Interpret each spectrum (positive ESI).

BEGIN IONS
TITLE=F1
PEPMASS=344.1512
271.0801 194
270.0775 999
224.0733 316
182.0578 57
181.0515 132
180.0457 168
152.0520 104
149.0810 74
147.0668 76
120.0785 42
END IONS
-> Ion formula probably C16H26NO5S+. Estimated probability 0.65. tR 2.5 min.
Fragment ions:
- 120.0785 = C8H10N+
- 149.0810 = C6H13O4+ (loss of C10H13NOS)
- 180.0457 = C9H10NOS+ (loss of C7H16O4)
- 181.0515 = C6H13O4S+ (loss of C10H13NO)
- 224.0733 = C11H14NO2S+ (loss of C5H12O3)
- 270.0775 = C12H16NO4S+ (loss of C4H10O)

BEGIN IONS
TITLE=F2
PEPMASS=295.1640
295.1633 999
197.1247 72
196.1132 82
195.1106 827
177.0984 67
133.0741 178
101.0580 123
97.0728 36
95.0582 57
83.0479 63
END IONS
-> Ion formula probably C15H23N2O4+. Estimated probability 0.61. tR 2.1 min.
Fragment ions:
- 83.0479 = C5H7O+
- 95.0582 = C5H7N2+
- 101.0580 = C5H9O2+ (loss of C10H14N2O2)
- 133.0741 = C8H9N2+ (loss of C7H14O4)
- 195.1106 = C10H15N2O2+ (loss of C5H8O2)
- 197.1247 = C10H17N2O2+ (loss of C5H6O2)
- 295.1633 = C15H23N2O4+ (precursor)

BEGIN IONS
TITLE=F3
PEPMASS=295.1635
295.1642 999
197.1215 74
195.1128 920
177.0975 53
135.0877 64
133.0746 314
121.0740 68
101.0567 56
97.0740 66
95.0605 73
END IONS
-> Ion formula C15H23N2O4+; adduct and structure open. A better scan would help confirm this. Estimated probability 0.93. tR 2.0 min.
Fragment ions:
- 95.0605 = C5H7N2+
- 97.0740 = C5H9N2+ (loss of C10H14O4)
- 121.0740 = C7H9N2+ (loss of C8H14O4)
- 133.0746 = C8H9N2+ (loss of C7H14O4)
- 195.1128 = C10H15N2O2+ (loss of C5H8O2)
- 295.1642 = C15H23N2O4+ (precursor)

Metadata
Source: Homo sapiens
MS platform: maXis
Preparation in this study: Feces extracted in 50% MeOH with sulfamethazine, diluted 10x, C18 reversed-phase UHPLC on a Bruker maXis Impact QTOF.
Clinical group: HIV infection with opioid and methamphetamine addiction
Material: feces
Extract: 50% methanol
Method: C18 RP-UHPLC, Bruker maXis Impact
Treatment: no buffer
Title: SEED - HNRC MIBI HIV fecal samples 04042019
Keywords: CMI, SEED, HIV, fecal, Human
Repository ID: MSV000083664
